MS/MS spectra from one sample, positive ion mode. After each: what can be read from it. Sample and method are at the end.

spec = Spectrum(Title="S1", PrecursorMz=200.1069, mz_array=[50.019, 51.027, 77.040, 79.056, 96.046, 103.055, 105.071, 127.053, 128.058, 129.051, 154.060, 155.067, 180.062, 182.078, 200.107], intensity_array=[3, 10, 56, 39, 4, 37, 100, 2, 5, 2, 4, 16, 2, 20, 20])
Small ions: 105.071 C8H9+, 103.055 C8H7+. Eluted at 404 s.

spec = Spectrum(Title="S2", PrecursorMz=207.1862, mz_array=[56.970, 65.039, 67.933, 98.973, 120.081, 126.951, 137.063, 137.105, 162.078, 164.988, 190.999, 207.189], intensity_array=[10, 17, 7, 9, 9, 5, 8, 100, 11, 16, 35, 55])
Small ions: 120.081 C8H10N+, 65.039 C5H5+. Eluted at 404 s.

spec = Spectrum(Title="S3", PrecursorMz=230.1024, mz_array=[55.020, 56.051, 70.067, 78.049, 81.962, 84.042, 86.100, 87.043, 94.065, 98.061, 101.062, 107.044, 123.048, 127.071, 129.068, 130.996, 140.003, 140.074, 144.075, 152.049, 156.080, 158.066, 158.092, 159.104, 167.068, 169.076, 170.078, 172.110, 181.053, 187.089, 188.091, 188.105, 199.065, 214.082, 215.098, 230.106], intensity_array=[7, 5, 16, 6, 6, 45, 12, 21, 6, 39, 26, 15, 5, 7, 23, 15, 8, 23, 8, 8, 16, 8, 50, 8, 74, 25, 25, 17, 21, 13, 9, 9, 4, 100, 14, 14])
Best ion formula, uncertain: C10H16NO5+. This scan alone may not settle the call. Eluted at 404 s.

spec = Spectrum(Title="S4", PrecursorMz=241.0976, mz_array=[55.020, 67.058, 70.067, 72.080, 79.056, 81.069, 91.053, 95.086, 105.066, 109.099, 109.105, 115.054, 117.059, 119.091, 127.053, 128.051, 137.098, 140.051, 142.062, 151.079, 153.051, 154.064, 155.070, 155.105, 165.087, 167.066, 168.069, 169.077, 181.076, 182.084, 195.091, 197.100, 223.085, 241.097], intensity_array=[4, 4, 3, 3, 1, 3, 4, 4, 2, 3, 9, 17, 4, 2, 15, 4, 8, 7, 3, 5, 1, 15, 3, 9, 3, 7, 27, 66, 19, 16, 16, 2, 2, 100], label=["", "", "", "", "", "C6H9+ (loss of C8H4N2O2)", "", "", "", "", "", "C9H7+ (loss of C5H6N2O2)", "", "", "C10H7+ (loss of C4H6N2O2)", "", "", "C10H6N+ (loss of C4H7NO2)", "", "", "", "C11H8N+ (loss of C3H5NO2)", "", "", "", "", "", "C11H9N2+ (loss of C3H4O2)", "C12H9N2+ (loss of C2H4O2)", "", "C13H11N2+ (loss of CH2O2)", "", "", "precursor"])
C14H13N2O2+; most likely C14H12N2O2 as [M+H]+. No structure assigned. (p = 0.87). Eluted at 404 s.

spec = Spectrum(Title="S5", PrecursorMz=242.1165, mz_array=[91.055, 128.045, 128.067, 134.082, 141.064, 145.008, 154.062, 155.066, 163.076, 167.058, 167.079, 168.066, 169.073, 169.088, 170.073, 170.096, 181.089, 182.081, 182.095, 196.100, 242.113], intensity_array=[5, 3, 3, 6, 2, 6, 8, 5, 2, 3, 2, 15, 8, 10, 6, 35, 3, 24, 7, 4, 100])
Precursor loses C2H4O2 to 182.095. Small ions: 134.082 C5H12NO3+, 91.055 C7H7+. Eluted at 405 s.

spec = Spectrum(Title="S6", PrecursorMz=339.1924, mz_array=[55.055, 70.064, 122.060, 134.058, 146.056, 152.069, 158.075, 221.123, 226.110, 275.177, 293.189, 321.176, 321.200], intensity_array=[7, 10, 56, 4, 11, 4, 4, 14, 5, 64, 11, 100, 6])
Precursor loses CH2O2 to 293.189, CH2O2 + H2O to 275.177. Small ions: 70.064 C4H8N+, 55.055 C4H7+. Eluted at 407 s.

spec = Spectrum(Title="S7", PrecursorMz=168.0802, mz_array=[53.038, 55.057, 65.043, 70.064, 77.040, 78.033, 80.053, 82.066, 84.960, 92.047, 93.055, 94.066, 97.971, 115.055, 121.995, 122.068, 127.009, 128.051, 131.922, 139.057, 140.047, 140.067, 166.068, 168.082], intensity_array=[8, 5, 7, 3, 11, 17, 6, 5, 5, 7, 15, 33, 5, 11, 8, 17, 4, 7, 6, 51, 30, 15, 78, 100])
C12H10N+; most likely C12H9N as [M+H]+. No structure assigned. Eluted at 408 s.

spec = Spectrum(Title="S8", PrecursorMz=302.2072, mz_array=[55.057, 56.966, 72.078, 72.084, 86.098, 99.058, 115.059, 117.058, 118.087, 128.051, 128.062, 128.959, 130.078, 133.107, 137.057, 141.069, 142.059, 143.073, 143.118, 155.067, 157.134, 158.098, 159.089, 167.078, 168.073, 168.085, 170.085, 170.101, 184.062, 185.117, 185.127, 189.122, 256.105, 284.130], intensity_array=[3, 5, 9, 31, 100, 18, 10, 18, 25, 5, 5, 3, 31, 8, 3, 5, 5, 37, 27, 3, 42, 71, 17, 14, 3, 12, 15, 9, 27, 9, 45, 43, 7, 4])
Small ions: 157.134 C8H17N2O+, 118.087 C5H12NO2+. Eluted at 408 s.

spec = Spectrum(Title="S9", PrecursorMz=325.1399, mz_array=[69.036, 81.034, 91.053, 99.047, 118.065, 120.083, 145.076, 147.089, 147.100, 163.086, 173.070, 175.089, 186.081, 191.081, 205.096, 271.108, 307.129], intensity_array=[3, 2, 3, 3, 7, 2, 14, 8, 3, 2, 16, 11, 2, 100, 3, 2, 23], label=["", "", "", "", "C8H8N+", "", "C9H9N2+ (loss of C6H12O6)", "", "", "", "C10H9N2O+ (loss of C5H12O5)", "", "", "C10H11N2O2+ (*n1c(=O)c(=O)[nH]c2cc(C)c(C)cc21)", "", "", "C15H19N2O5+ (loss of H2O)"])
Likely Quinoxalinedione + 2Methyl +, Cc1cc2[nH]c(=O)c(=O)n(CC(O)C(O)C(O)CO)c2cc1C (C15H20N2O6, [M+H]+). Likely class: Diazanaphthalenes. (p = 0.76). Eluted at 408 s.
Chance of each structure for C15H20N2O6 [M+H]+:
Quinoxalinedione + 2Methyl +, Cc1cc2[nH]c(=O)c(=O)n(CC(O)C(O)C(O)CO)c2cc1C, p=76%
Cc1cc2[nH]c(=O)c(=O)[nH]c2c(CC(O)C(O)C(O)CO)c1C, p=5%
not listed, p=19%

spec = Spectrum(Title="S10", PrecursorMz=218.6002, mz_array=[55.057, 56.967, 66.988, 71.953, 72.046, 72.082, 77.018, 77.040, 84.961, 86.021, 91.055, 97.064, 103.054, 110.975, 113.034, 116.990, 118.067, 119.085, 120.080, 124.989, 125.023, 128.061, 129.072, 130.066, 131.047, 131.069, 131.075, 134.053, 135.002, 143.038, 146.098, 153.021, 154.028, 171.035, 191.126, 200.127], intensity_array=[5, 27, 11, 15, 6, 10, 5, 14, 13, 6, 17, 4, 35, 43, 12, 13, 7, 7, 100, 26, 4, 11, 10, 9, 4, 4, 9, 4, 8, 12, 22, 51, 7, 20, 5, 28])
Unassigned. Eluted at 411 s.

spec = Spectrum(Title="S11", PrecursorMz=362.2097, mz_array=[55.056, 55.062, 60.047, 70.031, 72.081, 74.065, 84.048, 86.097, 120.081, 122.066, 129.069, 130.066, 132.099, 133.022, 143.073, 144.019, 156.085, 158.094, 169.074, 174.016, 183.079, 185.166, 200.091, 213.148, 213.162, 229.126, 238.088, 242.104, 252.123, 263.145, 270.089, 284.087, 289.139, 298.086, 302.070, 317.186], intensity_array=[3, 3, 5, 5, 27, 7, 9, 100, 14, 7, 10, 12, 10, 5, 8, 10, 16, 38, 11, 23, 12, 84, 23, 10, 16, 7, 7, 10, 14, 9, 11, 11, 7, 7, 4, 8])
Small ions: 130.066 C9H8N+, 120.081 C8H10N+, 86.097 C5H12N+, 72.081 C4H10N+. Commonly read as 86.097 (leucine or isoleucine immonium), though other structures fit. Ranked ion formulas (unconfirmed): C16H32N3O4S+ 0.08. Eluted at 411 s.

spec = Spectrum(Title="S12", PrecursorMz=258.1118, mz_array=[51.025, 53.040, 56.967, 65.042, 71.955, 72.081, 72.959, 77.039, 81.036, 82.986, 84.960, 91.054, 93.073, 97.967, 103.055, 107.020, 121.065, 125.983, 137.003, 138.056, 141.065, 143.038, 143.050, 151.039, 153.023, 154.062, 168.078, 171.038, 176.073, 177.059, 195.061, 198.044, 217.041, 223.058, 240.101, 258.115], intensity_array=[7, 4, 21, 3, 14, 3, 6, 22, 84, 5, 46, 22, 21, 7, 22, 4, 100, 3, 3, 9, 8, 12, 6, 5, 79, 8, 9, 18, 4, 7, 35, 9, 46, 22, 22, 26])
Precursor loses H2O to 240.101. Small ions: 138.056 C7H8NO2+, 103.055 C8H7+, 77.039 C6H5+. Eluted at 412 s.

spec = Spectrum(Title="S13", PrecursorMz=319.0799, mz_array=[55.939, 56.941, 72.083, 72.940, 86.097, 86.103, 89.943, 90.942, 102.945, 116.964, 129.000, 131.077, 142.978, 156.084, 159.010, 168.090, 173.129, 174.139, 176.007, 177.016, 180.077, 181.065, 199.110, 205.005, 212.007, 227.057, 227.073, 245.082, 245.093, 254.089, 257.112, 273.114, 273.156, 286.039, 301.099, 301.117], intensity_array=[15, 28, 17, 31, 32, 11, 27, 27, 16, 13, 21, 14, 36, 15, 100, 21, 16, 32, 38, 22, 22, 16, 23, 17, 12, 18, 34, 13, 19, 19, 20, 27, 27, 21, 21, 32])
Precursor loses C2H2O3 to 245.082. Small ions: 86.097 C5H12N+. Commonly read as 86.097 (leucine or isoleucine immonium), though other structures fit. Eluted at 412 s.

spec = Spectrum(Title="S14", PrecursorMz=470.2585, mz_array=[69.070, 70.068, 72.084, 84.047, 86.096, 101.067, 130.051, 147.078, 158.099, 169.074, 183.119, 199.186, 209.124, 226.117, 227.105, 227.173, 231.116, 240.131, 242.155, 243.139, 260.162, 262.109, 268.162, 277.056, 277.143, 295.178, 296.192, 324.190, 355.225, 369.052, 392.083, 424.123, 452.205], intensity_array=[7, 3, 4, 30, 50, 5, 81, 98, 2, 16, 38, 5, 5, 26, 30, 11, 13, 11, 14, 3, 100, 6, 6, 12, 12, 9, 26, 3, 20, 10, 14, 4, 30], label=["C5H9+", "", "", "", "C5H12N+", "", "C5H8NO3+", "", "", "", "", "", "C6H17N4O4+", "C10H16N3O3+", "", "", "C18H15+", "C6H18N5O5+", "C16H20NO+", "", "C11H22N3O4+", "C14H16NO4+", "C8H22N5O5+", "", "C16H21O4+ (loss of C5H15N5O3)", "", "C10H26N5O5+ (loss of C11H10O2)", "", "C18H31N2O5+ (loss of C3H5N3O2)", "", "", "", ""])
C21H36N5O7+; most likely C21H35N5O7 as [M+H]+. No structure assigned. This scan alone may not settle the call. (p = 0.86). Eluted at 412 s.

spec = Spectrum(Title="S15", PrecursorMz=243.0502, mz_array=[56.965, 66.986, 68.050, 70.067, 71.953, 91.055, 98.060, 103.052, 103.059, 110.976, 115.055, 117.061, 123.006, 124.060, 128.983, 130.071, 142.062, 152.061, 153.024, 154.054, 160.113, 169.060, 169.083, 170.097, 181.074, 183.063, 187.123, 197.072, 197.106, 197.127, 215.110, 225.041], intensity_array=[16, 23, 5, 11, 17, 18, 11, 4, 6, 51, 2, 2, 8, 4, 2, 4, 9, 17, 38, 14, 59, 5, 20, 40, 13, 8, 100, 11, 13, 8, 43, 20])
Precursor loses H2O to 225.041. Eluted at 412 s.

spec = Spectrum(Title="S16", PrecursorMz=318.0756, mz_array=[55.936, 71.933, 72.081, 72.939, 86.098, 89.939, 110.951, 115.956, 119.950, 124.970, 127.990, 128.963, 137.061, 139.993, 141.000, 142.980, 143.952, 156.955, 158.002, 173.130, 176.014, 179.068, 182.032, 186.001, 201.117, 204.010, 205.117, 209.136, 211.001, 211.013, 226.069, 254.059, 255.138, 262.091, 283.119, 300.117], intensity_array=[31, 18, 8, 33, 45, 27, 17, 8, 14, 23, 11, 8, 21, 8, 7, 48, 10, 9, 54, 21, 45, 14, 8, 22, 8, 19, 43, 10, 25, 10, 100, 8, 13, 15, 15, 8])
Small ions: 86.098 C5H12N+, 72.081 C4H10N+. Commonly read as 86.098 (leucine or isoleucine immonium), though other structures fit. Eluted at 413 s.

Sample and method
Source given for the study: vinegar
Instrument: Agilent 5977B,  TripleTOF5600
Sample metadata: material: commercial vinegar
Title: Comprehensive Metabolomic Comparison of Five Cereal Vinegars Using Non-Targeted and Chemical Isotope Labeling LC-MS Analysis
